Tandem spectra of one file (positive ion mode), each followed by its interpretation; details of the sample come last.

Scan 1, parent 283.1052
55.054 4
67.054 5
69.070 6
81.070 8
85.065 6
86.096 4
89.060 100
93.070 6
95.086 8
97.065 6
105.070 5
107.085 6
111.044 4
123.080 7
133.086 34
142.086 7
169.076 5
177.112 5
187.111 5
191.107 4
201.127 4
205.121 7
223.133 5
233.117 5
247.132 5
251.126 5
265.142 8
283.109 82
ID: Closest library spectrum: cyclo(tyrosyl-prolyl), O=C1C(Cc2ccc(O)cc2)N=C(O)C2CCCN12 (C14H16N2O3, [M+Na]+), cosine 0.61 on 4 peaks; too weak to name it. Low-mass fragments fit 107.085 C8H11+, 105.070 C8H9+, 95.086 C7H11+, 93.070 C7H9+, 89.060 C4H9O2+, 81.070 C6H9+, 69.070 C5H9+. Often a marker: 89.060 (polyethylene glycol unit); isomers are possible. tR 2.9 min.

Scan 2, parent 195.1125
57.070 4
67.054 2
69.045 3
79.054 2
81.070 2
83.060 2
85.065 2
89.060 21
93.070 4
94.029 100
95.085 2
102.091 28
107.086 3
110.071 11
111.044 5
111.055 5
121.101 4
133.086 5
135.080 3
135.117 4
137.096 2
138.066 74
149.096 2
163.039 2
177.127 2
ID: Best ion formula, uncertain: C10H15N2O2+. This spectrum alone may not be enough to confirm it. Confidence 0.73. tR 2.9 min.
Peaks: 94.029 C5H4NO+ | 102.091 C5H12NO+ | 111.044 C6H7O2+ | 111.055 C5H7N2O+
Ranked candidates for C10H14N2O2 [M+H]+: O=C1C2CCCN2C(=O)C2CCCN12: 39% | none of these: 61%

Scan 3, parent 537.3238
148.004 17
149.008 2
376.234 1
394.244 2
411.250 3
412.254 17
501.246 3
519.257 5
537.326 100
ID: The ion is C24H50NaO11+. Another ion of the same compound would help confirm this. tR 2.9 min.

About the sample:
Source given for the study: community of bacterial strains
MS platform: Q Exactive Plus
Run details: setting: sponge outer cup; extract: ethyl acetate; medium: marine broth; material: bacterial culture ethyl acetate extract; method: Q Exactive Plus, C18, positive mode
Title: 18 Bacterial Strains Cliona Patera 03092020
